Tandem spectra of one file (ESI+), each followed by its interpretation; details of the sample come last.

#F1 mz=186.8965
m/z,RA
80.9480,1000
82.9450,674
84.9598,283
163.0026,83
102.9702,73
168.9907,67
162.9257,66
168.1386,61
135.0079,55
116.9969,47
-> Likely inorganic or metal-containing ion. Estimated probability 0.80. Observed at 16 s.

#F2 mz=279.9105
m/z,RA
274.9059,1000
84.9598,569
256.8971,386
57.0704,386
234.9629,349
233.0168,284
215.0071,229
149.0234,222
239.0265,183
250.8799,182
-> Likely inorganic or metal-containing ion. Estimated probability 0.65. Observed at 21 s.

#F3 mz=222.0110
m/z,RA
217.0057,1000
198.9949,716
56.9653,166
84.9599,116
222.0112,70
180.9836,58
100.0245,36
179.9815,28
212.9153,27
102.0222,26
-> Probably not a sample metabolite as such: calcium adduct ion, CaC5H12NO4S+. Estimated probability 0.65. Observed at 22 s.

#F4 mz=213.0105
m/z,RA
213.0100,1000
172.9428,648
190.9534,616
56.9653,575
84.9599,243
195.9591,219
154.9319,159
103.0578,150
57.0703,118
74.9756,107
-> Likely inorganic or metal-containing ion. Estimated probability 0.80. Observed at 22 s.

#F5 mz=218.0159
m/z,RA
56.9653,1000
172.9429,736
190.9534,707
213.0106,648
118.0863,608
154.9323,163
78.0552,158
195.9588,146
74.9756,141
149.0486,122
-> No confident match or formula. Observed at 22 s.

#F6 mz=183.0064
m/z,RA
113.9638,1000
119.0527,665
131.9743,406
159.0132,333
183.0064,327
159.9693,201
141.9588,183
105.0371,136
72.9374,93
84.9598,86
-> Likely inorganic or metal-containing ion. Estimated probability 0.80. Observed at 23 s.

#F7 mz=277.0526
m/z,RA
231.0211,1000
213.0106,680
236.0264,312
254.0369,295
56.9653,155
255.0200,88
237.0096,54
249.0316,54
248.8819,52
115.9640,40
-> Likely metal adduct ion. Estimated probability 0.61. Observed at 23 s.

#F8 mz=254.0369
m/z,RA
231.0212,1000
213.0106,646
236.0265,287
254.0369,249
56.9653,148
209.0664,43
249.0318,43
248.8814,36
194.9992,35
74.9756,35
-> Likely metal adduct ion. Estimated probability 0.62. Observed at 23 s.

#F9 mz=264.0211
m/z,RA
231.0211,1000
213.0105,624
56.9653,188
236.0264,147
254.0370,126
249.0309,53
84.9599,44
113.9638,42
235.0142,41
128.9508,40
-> Losses from the precursor: CO to 236.0264. Tentative formulas, best first: C13H8ClFNO2+ (score 0.11, explains 44%). Observed at 24 s.

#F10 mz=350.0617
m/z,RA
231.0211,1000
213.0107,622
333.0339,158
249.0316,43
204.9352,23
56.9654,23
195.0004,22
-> Tentative formulas, best first: C17H17ClNO3S+ (score 0.43, explains 82%); C16H17NO4PS+ (score 0.35, explains 82%). Observed at 24 s.

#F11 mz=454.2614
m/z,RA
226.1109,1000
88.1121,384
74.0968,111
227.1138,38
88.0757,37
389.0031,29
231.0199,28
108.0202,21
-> Ion formula probably C18H41NNaO10+. This ion alone may not settle the call. Some main peaks are unassigned, so the spectrum may be mixed. Observed at 25 s.

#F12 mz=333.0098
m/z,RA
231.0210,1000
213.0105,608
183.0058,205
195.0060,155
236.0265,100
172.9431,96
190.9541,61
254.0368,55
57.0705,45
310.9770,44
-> Tentatively O=C1NC(=S)N=C(O)C1=Cc1ccc(-c2ccc(Cl)cc2)o1 (C15H9ClN2O3S, [M+H]+). Estimated probability 0.58. Observed at 25 s.
Peak formulas, by exact mass: 213.0105: C13H6ClO+ (C2H4N2O2S lost) | 231.0210: C13H8ClO2+ (C2H2N2OS lost) | 236.0265: C15H7ClN+ (H3NO3S lost) | 254.0368: C15H9ClNO+ (HNO2S lost)
Candidates for C15H9ClN2O3S [M+H]+, with the chance of each: O=C1NC(=S)N=C(O)C1=Cc1ccc(-c2ccc(Cl)cc2)o1 0.58 | something else 0.42

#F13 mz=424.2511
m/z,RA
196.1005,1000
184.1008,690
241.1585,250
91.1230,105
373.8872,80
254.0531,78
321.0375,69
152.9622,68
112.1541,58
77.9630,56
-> Tentative formulas, best first: C26H35ClN3+ (score 0.12, explains 55%). Observed at 26 s.

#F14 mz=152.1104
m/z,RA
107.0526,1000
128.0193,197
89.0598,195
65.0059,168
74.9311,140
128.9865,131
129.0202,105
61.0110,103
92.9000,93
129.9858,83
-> Ion formula probably C6H18NOS+. Estimated probability 0.72. Observed at 27 s.
Peak formulas, by exact mass: 61.0110: C2H5S+ (C4H13NO lost) | 65.0059: CH5OS+ (C5H13N lost) | 107.0526: C4H11OS+ (C2H7N lost)

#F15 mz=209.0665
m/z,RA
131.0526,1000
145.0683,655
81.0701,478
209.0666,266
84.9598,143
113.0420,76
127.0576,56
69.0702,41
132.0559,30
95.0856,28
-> Ion formula probably C8H17O2S2+. Estimated probability 0.67. Observed at 28 s.
Peak formulas, by exact mass: 69.0702: C5H9+ (C3H8O2S2 lost) | 81.0701: C6H9+ (C2H8O2S2 lost) | 113.0420: C6H9S+ (C2H8O2S lost) | 127.0576: C7H11S+ (CH6O2S lost) | 131.0526: C6H11OS+ (C2H6OS lost) | 145.0683: C7H13OS+ (CH4OS lost) | 209.0666: C8H17O2S2+ precursor
Candidates for C8H16O2S2 [M+H]+, with the chance of each: C[S+]([O-])C=CCCCC[S+](C)[O-] (in silico) 0.12 | something else 0.88

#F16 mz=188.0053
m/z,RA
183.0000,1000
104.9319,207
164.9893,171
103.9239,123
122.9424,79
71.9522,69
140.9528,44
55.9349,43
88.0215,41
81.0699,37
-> Likely inorganic or metal-containing ion. Estimated probability 0.80. Observed at 28 s.

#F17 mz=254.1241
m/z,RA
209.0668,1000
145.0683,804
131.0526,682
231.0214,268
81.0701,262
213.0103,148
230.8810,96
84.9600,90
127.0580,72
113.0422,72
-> Losses from the precursor: C2H7N to 209.0668. Observed at 29 s.

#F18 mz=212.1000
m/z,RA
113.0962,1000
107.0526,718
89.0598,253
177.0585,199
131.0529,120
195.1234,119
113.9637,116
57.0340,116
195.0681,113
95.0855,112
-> By mass alone: 89.0598 C4H9O2+, 57.0340 C3H5O+. Observed at 30 s.

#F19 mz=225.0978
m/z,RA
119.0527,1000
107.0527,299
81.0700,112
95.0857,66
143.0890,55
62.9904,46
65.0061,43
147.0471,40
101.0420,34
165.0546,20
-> Ion formula probably C9H13N4O3+. This ion alone may not settle the call. Some main peaks are unassigned, so the spectrum may be mixed. Observed at 32 s.

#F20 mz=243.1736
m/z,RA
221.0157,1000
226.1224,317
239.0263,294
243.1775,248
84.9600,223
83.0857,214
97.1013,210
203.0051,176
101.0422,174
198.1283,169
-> By mass alone: 97.1013 C7H13+, 83.0857 C6H11+. Observed at 34 s.

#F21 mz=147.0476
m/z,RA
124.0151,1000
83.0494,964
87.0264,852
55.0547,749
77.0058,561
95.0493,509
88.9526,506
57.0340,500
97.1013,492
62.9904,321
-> C6H11O2S+; most likely C6H10O2S as [M+H]+. No structure assigned. Estimated probability 0.84. Observed at 36 s.
Peak formulas, by exact mass: 55.0547: C4H7+ (C2H4O2S lost) | 57.0340: C3H5O+ (C3H6OS lost) | 62.9904: CH3OS+ (C5H8O lost) | 77.0058: C2H5OS+ (C4H6O lost) | 83.0494: C5H7O+ (CH4OS lost) | 87.0264: C4H7S+ (C2H4O2 lost) | 95.0493: C6H7O+ (H4OS lost)

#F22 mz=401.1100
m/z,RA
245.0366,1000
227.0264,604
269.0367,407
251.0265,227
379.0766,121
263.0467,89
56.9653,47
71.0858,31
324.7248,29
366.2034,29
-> Tentative formulas, best first: C16H22N2O8P+ (score 0.21, explains 77%). Observed at 36 s.

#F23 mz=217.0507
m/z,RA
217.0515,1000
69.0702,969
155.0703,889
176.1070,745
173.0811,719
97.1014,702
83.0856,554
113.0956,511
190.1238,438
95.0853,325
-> Ion formula probably C7H14NaO4S+. This ion alone may not settle the call. Estimated probability 0.61. Observed at 38 s.
Peak formulas, by exact mass: 69.0702: C5H9+ (C2H5NaO4S lost) | 83.0856: C6H11+ (CH3NaO4S lost) | 95.0853: C7H11+ (H3NaO4S lost) | 97.1014: C7H13+ (HNaO4S lost) | 113.0956: C7H13O+ (HNaO3S lost) | 217.0515: C7H14NaO4S+ precursor

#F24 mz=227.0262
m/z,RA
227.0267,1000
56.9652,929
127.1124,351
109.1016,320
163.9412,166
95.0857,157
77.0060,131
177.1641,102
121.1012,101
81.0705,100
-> Unassigned. Observed at 39 s.

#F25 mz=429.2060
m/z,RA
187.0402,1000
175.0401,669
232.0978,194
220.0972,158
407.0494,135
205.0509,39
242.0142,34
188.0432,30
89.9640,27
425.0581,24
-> Tentative formulas, best first: C20H33N2O6S+ (score 0.15, explains 75%). Observed at 40 s.

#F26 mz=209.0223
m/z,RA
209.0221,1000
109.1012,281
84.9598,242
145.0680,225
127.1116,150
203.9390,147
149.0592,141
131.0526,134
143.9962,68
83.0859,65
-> Not annotated. Observed at 45 s.

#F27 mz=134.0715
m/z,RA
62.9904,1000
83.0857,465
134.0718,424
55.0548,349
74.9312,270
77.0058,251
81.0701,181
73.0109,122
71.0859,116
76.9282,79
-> C6H13OS+; most likely C6H12OS as [M+H]+. No structure assigned. The selected precursor is its M+1 isotope peak. Estimated probability 0.81. Observed at 46 s.

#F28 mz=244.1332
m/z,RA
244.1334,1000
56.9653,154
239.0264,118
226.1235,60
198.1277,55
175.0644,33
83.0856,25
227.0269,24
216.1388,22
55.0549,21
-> Ion formula probably C15H18NO2+. Observed at 47 s.

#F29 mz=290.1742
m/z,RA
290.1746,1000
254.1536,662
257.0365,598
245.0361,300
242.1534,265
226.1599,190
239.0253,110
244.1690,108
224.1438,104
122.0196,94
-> Losses from the precursor: 2 H2O to 254.1536, CH2O2 to 244.1690. Observed at 49 s.

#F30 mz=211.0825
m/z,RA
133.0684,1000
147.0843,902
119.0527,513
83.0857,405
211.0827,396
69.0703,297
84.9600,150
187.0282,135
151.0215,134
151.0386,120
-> Tentative formulas, best first: C8H19O2S2+ (score 0.18, explains 62%). Observed at 51 s.

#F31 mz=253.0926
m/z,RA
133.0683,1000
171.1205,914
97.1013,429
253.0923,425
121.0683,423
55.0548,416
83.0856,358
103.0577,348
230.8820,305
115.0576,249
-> By mass alone: 55.0548 C4H7+. Tentative formulas, best first: C10H21O3S2+ (score 0.41, explains 82%). Observed at 53 s.

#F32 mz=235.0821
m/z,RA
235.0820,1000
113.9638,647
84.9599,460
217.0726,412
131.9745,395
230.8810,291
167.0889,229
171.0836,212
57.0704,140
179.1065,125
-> Losses from the precursor: H2O to 217.0726. By mass alone: 57.0704 C4H9+. Observed at 54 s.

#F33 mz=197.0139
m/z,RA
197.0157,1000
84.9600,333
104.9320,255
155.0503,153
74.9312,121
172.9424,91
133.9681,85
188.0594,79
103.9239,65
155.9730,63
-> Likely inorganic or metal-containing ion. Estimated probability 0.65. Observed at 56 s.

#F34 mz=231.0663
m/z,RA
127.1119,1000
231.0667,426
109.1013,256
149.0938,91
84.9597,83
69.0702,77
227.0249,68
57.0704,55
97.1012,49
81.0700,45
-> Tentative formulas, best first: C8H16NaO4S+ (score 0.10, explains 70%). Observed at 58 s.

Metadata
Source given for the study: environmental samples
Instrument: Q Exactive
Preparation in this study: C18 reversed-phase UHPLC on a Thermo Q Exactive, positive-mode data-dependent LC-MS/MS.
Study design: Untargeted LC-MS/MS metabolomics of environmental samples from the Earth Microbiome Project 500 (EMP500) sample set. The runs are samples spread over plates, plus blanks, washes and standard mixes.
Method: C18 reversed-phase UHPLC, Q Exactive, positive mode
Dataset: EMP 500 Metabolomics
Tags: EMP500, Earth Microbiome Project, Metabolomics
